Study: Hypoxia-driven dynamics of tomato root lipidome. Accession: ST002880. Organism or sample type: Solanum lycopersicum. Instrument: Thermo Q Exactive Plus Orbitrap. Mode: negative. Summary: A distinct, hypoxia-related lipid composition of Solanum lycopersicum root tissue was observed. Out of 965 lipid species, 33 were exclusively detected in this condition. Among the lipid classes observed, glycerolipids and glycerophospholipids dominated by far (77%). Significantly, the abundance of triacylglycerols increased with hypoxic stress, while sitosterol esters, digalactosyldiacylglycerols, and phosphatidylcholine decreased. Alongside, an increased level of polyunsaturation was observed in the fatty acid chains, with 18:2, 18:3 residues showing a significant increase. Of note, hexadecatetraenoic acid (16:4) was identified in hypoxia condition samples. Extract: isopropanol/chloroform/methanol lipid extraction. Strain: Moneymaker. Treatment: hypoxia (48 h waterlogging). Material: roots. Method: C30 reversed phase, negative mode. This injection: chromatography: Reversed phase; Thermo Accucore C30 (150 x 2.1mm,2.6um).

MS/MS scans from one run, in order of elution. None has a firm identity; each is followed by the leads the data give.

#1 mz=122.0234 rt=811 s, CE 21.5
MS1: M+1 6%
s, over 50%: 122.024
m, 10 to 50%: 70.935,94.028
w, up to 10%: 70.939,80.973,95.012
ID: Losses from the precursor: HCN to 95.012, CO to 94.028. No confident formula. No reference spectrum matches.

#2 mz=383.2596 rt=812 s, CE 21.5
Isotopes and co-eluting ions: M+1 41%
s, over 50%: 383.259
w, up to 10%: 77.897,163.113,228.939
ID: The ion is C25H35O3-. A better scan would help confirm this.

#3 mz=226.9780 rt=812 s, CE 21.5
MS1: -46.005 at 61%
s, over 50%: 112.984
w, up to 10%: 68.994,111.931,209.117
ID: Likely inorganic or metal-containing ion. A better scan would help confirm this. (p = 0.78)

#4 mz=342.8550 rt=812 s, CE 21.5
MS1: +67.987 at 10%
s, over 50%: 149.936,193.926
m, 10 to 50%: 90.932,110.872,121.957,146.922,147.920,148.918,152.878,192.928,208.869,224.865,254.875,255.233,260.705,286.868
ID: Likely inorganic or metal-containing ion. (p = 0.80)

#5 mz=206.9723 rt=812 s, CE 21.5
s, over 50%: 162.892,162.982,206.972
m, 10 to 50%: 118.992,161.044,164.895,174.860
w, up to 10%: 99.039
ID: Likely inorganic or metal-containing ion. (p = 0.80) The spectrum may be mixed.

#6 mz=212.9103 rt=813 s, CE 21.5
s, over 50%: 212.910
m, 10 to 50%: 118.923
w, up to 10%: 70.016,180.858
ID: Likely inorganic or metal-containing ion. (p = 0.80)

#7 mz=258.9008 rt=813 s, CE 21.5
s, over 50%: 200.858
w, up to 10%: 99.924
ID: Likely inorganic or metal-containing ion. A better scan would help confirm this. (p = 0.78)

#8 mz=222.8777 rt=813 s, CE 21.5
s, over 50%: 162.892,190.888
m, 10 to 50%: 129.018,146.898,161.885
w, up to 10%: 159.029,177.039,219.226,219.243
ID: Likely inorganic or metal-containing ion. (p = 0.80)

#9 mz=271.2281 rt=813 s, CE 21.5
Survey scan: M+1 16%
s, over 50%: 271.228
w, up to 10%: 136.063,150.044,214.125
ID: Tentative composition C16H31O3-.

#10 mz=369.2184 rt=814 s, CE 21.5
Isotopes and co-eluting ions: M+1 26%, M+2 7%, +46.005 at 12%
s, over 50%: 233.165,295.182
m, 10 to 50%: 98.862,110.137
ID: Tentative composition C22H29N2O3-. (p = 0.84).
Peak formulas, by exact mass: 233.165: C14H21N2O- | 295.182: C19H23N2O- (C3H6O2 lost)

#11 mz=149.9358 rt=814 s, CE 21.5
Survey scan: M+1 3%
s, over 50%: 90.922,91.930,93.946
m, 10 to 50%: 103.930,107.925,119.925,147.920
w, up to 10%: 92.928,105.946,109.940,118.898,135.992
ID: Likely inorganic or metal-containing ion. (p = 0.80)

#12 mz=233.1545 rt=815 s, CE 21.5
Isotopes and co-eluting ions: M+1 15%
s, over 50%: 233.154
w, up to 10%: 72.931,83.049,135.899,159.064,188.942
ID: Tentative composition C15H21O2-. A better scan would help confirm this.

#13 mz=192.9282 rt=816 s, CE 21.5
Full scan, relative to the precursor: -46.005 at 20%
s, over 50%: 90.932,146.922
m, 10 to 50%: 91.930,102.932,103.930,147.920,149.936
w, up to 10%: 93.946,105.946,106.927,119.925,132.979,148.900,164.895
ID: Likely inorganic or metal-containing ion. (p = 0.80)

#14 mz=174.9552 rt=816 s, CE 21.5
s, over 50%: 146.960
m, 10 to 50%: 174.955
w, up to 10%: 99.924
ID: Likely inorganic or metal-containing ion. (p = 0.80)

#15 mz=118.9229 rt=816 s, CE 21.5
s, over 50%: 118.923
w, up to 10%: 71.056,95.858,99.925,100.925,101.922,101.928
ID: Likely inorganic or metal-containing ion. (p = 0.80) The spectrum may be mixed.

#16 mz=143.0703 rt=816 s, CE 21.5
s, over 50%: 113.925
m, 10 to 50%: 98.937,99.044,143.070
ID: Likely inorganic or metal-containing ion. A better scan would help confirm this. (p = 0.78) The spectrum may be mixed.
